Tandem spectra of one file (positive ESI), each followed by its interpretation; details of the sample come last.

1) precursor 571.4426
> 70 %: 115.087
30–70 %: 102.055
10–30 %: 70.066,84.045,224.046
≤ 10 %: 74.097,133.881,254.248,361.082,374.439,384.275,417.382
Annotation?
Small ions: 115.087 C5H11N2O+, 102.055 C4H8NO2+, 84.045 C4H6NO+, 74.097 C4H12N+, 70.066 C4H8N+. Commonly read as 84.045 (glutamate or glutamine fragment), 70.066 (proline immonium), though other structures fit. Candidate ion formulas, none certain: C30H59N4O6+, score 0.19. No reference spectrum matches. Observed at 5.5 min.

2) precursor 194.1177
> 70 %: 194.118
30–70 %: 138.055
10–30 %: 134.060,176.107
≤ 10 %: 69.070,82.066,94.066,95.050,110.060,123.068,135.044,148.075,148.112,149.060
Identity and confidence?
Ion formula C11H16NO2+; adduct and structure open. A better scan would help confirm this. Estimated probability 0.98. Observed at 4.2 min.
Annotated peaks: 194.118 C11H16NO2+ (precursor); 176.107 C11H14NO+; 149.060 C9H9O2+; 148.112 C10H14N+; 148.075 C9H10NO+; 138.055 C7H8NO2+; 135.044 C8H7O2+; 134.060 C8H8NO+; 110.060 C6H8NO+; 94.066 C6H8N+; 82.066 C5H8N+; 69.070 C5H9+

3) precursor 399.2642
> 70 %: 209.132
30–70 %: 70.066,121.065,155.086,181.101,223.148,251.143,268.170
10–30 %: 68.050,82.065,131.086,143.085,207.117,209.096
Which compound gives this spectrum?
Candidate ion formulas, none certain: C24H35N2O3+, score 0.80. Top candidate: [M+H]+ of C24H34N2O3. Assuming C24H35N2O3+: fragments: 268.170 C18H22NO+, 251.143 C18H19O+, 223.148 C17H19+, 209.132 C16H17+, 209.096 C15H13O+, 207.117 C16H15+, 181.101 C14H13+, 155.086 C12H11+, 143.085 C11H11+, 131.086 C10H11+, 121.065 C8H9O+, 82.065 C5H8N+, 70.066 C4H8N+, 68.050 C4H6N+. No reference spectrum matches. Observed at 3.9 min.

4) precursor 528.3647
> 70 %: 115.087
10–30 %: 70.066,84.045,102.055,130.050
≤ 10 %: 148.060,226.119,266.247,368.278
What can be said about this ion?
Ion C27H50N3O7+, likely [M+H]+ of C27H49N3O7; structure open. Estimated probability 0.87. Observed at 4.4 min.
Annotated peaks: 226.119 C10H16N3O3+; 148.060 C5H10NO4+; 130.050 C5H8NO3+; 115.087 C5H11N2O+; 102.055 C4H8NO2+; 84.045 C4H6NO+; 70.066 C4H8N+

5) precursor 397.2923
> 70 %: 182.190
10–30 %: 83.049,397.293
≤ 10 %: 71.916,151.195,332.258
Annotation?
Small ions: 83.049 C5H7O+. No formula scored well. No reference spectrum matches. Observed at 5.7 min.

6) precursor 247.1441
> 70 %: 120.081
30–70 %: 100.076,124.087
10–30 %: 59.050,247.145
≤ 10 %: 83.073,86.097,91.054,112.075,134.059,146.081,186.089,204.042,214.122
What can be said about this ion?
Best ion formula, uncertain: C14H19N2O2+. Estimated probability 0.85. Observed at 4.4 min.
Annotated peaks: 247.145 C14H19N2O2+ (precursor); 120.081 C8H10N+; 100.076 C5H10NO+; 91.054 C7H7+; 86.097 C5H12N+; 59.050 C3H7O+

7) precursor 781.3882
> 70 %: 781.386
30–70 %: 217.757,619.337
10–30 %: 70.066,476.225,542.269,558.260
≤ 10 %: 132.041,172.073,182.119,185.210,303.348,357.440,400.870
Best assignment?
Losses from the precursor: C6H10O5 to 619.337. Small ions: 70.066 C4H8N+. Commonly read as 70.066 (proline immonium), though other structures fit. No formula scored well. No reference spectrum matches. Observed at 4.5 min.

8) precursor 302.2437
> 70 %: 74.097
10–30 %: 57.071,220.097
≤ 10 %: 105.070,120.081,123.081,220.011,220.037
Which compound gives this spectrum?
Candidate ion formulas, none certain: C15H32N3O3+, score 0.55. Top candidate: [M+H]+ of C15H31N3O3. Assuming C15H32N3O3+: fragment formulas: 120.081 C8H10N+, 105.070 C8H9+, 74.097 C4H12N+, 57.071 C4H9+. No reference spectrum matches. Observed at 4.8 min.

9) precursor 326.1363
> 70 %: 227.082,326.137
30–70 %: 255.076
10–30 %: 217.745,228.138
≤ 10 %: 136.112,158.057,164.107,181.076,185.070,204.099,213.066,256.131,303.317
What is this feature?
Ion formula C17H21NNaO4+; adduct and structure open. This ion alone may not settle the call. Observed at 4.3 min.

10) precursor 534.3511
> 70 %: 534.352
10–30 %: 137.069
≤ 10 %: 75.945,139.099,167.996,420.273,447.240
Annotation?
Ion C27H49N3NaO6+, likely [M+Na]+ of C27H49N3O6; structure open. Likely class: Carboxylic acids and derivatives. This ion alone may not settle the call. Estimated probability 0.90. Observed at 5.0 min.
Annotated peaks: 534.352 C27H49N3NaO6+ (precursor); 420.273 C22H39NNaO5+; 137.069 C5H10N2NaO+

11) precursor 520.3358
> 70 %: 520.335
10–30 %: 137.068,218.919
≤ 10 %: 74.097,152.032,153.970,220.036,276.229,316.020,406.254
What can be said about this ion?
Ion C26H47N3NaO6+, likely [M+Na]+ of C26H47N3O6; structure open. This ion alone may not settle the call. Estimated probability 0.76. Observed at 4.7 min.
Annotated peaks: 520.335 C26H47N3NaO6+ (precursor); 276.229 C13H30N3O3+; 152.032 C5H7NNaO3+; 137.068 C5H10N2NaO+; 74.097 C4H12N+

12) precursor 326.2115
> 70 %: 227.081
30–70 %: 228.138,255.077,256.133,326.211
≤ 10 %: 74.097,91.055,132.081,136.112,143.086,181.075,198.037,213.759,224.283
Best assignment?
Small ions: 132.081 C9H10N+, 91.055 C7H7+. No formula scored well. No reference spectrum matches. Observed at 4.2 min.

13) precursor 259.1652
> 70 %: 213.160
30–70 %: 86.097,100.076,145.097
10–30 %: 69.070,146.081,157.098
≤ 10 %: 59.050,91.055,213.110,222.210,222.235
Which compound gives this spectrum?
[M+H]+ of C12H22N2O4; a weak lead is CC(C)CC(=NO)C(=O)NC(CC(C)C)C(=O)O or something close to it. Likely class: Carboxylic acids and derivatives. Estimated probability 0.58. Observed at 4.1 min.
Annotated peaks: 213.160 C11H21N2O2+; 157.098 C7H13N2O2+; 146.081 C6H12NO3+; 145.097 C6H13N2O2+; 100.076 C5H10NO+; 91.055 C7H7+; 86.097 C5H12N+; 69.070 C5H9+
Possible structures for C12H22N2O4 [M+H]+ (probability): CC(C)CC(=NO)C(=O)NC(CC(C)C)C(=O)O, p=0.58; CCC(C)C(NC(=O)C(CC(C)C)=NO)C(=O)O (in silico), p=0.04; none of these, p=0.38

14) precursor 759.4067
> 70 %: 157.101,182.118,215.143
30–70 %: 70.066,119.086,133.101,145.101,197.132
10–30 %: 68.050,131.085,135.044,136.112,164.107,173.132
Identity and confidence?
Small ions: 173.132 C13H17+, 164.107 C10H14NO+, 157.101 C12H13+, 145.101 C11H13+, 136.112 C9H14N+, 133.101 C10H13+, 131.085 C10H11+, 119.086 C9H11+, 70.066 C4H8N+, 68.050 C4H6N+. Commonly read as 70.066 (proline immonium), though other structures fit. Candidate ion formulas, none certain: C40H59N2O12+, score 0.27. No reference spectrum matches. Observed at 4.3 min.

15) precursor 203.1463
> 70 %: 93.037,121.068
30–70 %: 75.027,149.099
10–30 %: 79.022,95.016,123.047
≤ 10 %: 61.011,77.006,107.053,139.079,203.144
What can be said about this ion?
Best ion formula, uncertain: C11H23OS+. Estimated probability 0.77. Observed at 4.3 min.
Annotated peaks: 149.099 C7H17OS+; 121.068 C5H13OS+; 107.053 C4H11OS+; 93.037 C3H9OS+; 79.022 C2H7OS+; 77.006 C2H5OS+; 75.027 C3H7S+; 61.011 C2H5S+

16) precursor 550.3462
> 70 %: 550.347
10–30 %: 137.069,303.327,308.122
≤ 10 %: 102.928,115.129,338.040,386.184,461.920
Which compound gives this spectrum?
Ion formula C27H49N3NaO7+; adduct and structure open. This ion alone may not settle the call. Observed at 4.4 min.

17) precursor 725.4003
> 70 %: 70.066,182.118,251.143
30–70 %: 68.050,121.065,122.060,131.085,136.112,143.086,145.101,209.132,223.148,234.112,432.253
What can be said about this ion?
Best ion formula, uncertain: C40H57N2O10+. Estimated probability 0.59. Observed at 4.6 min.
Annotated peaks: 432.253 C28H34NO3+; 251.143 C18H19O+; 234.112 C13H16NO3+; 223.148 C17H19+; 209.132 C16H17+; 182.118 C10H16NO2+; 145.101 C11H13+; 143.086 C11H11+; 136.112 C9H14N+; 131.085 C10H11+; 122.060 C7H8NO+; 121.065 C8H9O+; 70.066 C4H8N+; 68.050 C4H6N+

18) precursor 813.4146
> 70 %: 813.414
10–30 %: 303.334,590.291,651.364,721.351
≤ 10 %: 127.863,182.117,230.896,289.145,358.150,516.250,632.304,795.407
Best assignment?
Losses from the precursor: H2O to 795.407, C6H10O5 to 651.364. No formula scored well. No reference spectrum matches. Observed at 4.5 min.

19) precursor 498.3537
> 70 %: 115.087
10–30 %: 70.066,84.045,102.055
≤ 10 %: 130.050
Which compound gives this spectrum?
Best ion formula, uncertain: C26H48N3O6+. Estimated probability 0.82. Observed at 4.6 min.
Annotated peaks: 130.050 C5H8NO3+; 115.087 C5H11N2O+; 102.055 C4H8NO2+; 84.045 C4H6NO+; 70.066 C4H8N+

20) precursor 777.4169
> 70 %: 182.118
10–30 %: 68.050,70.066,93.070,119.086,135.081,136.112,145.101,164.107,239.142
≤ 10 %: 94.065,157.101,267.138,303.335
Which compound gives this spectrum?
Small ions: 157.101 C12H13+, 136.112 C9H14N+, 135.081 C9H11O+, 119.086 C9H11+, 94.065 C6H8N+, 93.070 C7H9+, 70.066 C4H8N+, 68.050 C4H6N+. Commonly read as 70.066 (proline immonium), though other structures fit. No formula scored well. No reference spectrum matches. Observed at 3.8 min.

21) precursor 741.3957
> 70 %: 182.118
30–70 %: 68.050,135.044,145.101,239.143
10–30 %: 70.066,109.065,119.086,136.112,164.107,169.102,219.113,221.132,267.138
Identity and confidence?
Small ions: 169.102 C13H13+, 164.107 C10H14NO+, 145.101 C11H13+, 136.112 C9H14N+, 119.086 C9H11+, 109.065 C7H9O+, 70.066 C4H8N+, 68.050 C4H6N+. Commonly read as 70.066 (proline immonium), though other structures fit. Candidate ion formulas, none certain: C40H57N2O11+, score 0.27. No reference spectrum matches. Observed at 4.1 min.

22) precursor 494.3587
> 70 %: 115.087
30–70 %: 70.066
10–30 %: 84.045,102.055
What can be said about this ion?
Best ion formula, uncertain: C27H48N3O5+. Likely class: Carboxylic acids and derivatives. Estimated probability 0.83. Observed at 4.8 min.
Annotated peaks: 115.087 C5H11N2O+; 102.055 C4H8NO2+; 84.045 C4H6NO+; 70.066 C4H8N+

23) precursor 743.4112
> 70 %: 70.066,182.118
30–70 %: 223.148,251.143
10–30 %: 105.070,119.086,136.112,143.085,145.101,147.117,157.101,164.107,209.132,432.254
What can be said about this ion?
Best ion formula, uncertain: C40H59N2O11+. Estimated probability 0.59. Observed at 4.6 min.
Annotated peaks: 432.254 C28H34NO3+; 251.143 C18H19O+; 223.148 C17H19+; 209.132 C16H17+; 182.118 C10H16NO2+; 164.107 C10H14NO+; 157.101 C12H13+; 147.117 C11H15+; 145.101 C11H13+; 143.085 C11H11+; 136.112 C9H14N+; 119.086 C9H11+; 105.070 C8H9+; 70.066 C4H8N+

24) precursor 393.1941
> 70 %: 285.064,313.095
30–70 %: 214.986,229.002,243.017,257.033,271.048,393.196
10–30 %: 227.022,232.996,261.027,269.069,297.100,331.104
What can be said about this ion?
Reads as iron adduct ion (FeC17H37O6+). Estimated probability 0.64. Observed at 5.5 min.

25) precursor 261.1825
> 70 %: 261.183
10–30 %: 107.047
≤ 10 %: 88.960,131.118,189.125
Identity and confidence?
Best ion formula, uncertain: C15H26NaO2+. Estimated probability 0.89. Observed at 4.4 min.
Annotated peaks: 261.183 C15H26NaO2+ (precursor); 189.125 C11H18NaO+; 107.047 C5H8NaO+
Possible structures for C15H26O2 [M+Na]+ (probability): Farnesoic acid derivative, CC(C)=CCCC(C)=CCCC(C)CC(=O)O, p=0.07; 5-(4-methylpentyl)-2-propan-2-ylcyclohexane-1,3-dione, CC(C)CCCC1CC(=O)C(C(C)C)C(=O)C1, p=0.04; 6-ethoxy-7-methyl-1-pentylbicyclo[3.2.0]heptan-2-one, CCCCCC12C(=O)CCC1C(OCC)C2C, p=0.03; none of these, p=0.86

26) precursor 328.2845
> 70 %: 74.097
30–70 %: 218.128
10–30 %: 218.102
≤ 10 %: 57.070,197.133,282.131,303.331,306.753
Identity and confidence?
Ion formula C19H38NO3+; adduct and structure open. A better scan would help confirm this. Estimated probability 0.97. Observed at 4.0 min.
Annotated peaks: 74.097 C4H12N+; 57.070 C4H9+

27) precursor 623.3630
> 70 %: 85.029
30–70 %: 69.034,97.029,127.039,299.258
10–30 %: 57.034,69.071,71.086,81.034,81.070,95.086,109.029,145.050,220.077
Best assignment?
Best ion formula, uncertain: C30H55O13+. Observed at 5.2 min.
Annotated peaks: 299.258 C18H35O3+; 145.050 C6H9O4+; 127.039 C6H7O3+; 109.029 C6H5O2+; 97.029 C5H5O2+; 95.086 C7H11+; 85.029 C4H5O2+; 81.070 C6H9+; 81.034 C5H5O+; 71.086 C5H11+; 69.071 C5H9+; 69.034 C4H5O+; 57.034 C3H5O+

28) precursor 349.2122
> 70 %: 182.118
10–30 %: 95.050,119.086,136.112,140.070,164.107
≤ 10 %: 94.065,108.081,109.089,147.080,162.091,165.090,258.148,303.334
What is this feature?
Candidate ion formulas, none certain: C19H29N2O4+, score 0.87. Top candidate: [M+H]+ of C19H28N2O4. Assuming C19H29N2O4+: fragments: 182.118 C10H16NO2+, 164.107 C10H14NO+, 147.080 C10H11O+, 140.070 C7H10NO2+, 136.112 C9H14N+, 119.086 C9H11+, 108.081 C7H10N+, 95.050 C6H7O+. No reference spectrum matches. Observed at 4.3 min.

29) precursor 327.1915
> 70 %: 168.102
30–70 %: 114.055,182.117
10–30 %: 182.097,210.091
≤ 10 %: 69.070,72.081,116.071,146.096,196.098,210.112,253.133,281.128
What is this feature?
Best ion formula, uncertain: C16H27N2O5+. Estimated probability 0.61. Observed at 3.9 min.
Annotated peaks: 210.112 C11H16NO3+; 210.091 C14H12NO+; 196.098 C10H14NO3+; 182.117 C10H16NO2+; 182.097 C13H12N+; 168.102 C9H14NO2+; 146.096 C10H12N+; 116.071 C5H10NO2+; 114.055 C5H8NO2+; 69.070 C5H9+

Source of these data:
The study covers: Botrytis cinerea, Bacillus subtilis
Acquired on: Q Exactive HF
Study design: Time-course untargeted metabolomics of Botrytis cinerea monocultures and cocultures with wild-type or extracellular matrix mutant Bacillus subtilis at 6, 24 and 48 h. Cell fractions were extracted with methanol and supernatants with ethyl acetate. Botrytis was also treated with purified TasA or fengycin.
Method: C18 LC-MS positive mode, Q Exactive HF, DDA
Dataset: Botrytis-Bacillus - Interaction
MassIVE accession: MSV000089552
